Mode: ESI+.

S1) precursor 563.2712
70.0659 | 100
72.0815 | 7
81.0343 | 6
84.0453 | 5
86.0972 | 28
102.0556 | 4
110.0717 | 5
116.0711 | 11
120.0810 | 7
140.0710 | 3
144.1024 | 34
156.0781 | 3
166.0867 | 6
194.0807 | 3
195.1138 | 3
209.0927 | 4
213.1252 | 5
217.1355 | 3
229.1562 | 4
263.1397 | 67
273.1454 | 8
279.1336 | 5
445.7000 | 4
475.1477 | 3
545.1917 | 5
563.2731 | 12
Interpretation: Ranked ion formulas (unconfirmed): C27H39N4O9+ (score 0.10, explains 84%). Small ions: 144.1024 C7H14NO2+, 120.0810 C8H10N+, 116.0711 C5H10NO2+, 110.0717 C5H8N3+, 86.0972 C5H12N+, 81.0343 C5H5O+, 72.0815 C4H10N+, 70.0659 C4H8N+. tR 8.7 min.

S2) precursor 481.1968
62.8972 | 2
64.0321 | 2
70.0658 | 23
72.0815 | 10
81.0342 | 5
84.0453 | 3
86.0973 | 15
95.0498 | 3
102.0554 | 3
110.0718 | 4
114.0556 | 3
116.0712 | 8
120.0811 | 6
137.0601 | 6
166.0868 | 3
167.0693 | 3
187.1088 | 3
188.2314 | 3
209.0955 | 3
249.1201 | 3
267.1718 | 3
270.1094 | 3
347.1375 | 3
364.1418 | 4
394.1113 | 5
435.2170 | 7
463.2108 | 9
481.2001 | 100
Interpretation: Ranked ion formulas (unconfirmed): C26H29N2O7+ (score 0.48, explains 76%). Small ions: 120.0811 C8H10N+, 116.0712 C5H10NO2+, 114.0556 C5H8NO2+, 110.0718 C5H8N3+, 102.0554 C4H8NO2+, 95.0498 C6H7O+, 86.0973 C5H12N+, 84.0453 C4H6NO+, 81.0342 C5H5O+, 72.0815 C4H10N+, 70.0658 C4H8N+. tR 8.7 min.

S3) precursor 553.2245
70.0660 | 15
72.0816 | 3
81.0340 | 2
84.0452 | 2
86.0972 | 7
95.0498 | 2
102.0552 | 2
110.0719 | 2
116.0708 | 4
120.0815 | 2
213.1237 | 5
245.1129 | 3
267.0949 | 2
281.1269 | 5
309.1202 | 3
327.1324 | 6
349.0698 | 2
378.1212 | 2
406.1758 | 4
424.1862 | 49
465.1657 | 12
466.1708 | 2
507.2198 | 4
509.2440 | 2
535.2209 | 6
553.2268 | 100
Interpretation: Small ions: 116.0708 C5H10NO2+, 86.0972 C5H12N+, 81.0340 C5H5O+, 72.0816 C4H10N+, 70.0660 C4H8N+. tR 8.7 min.

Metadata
Source given for the study: cereal vinegar sediment (food)
Instrument: Q Exactive HF-X
Method: positive mode, HSS T3, Q Exactive HF-X
Extract: 80% methanol
Material: cereal vinegar sediment
Data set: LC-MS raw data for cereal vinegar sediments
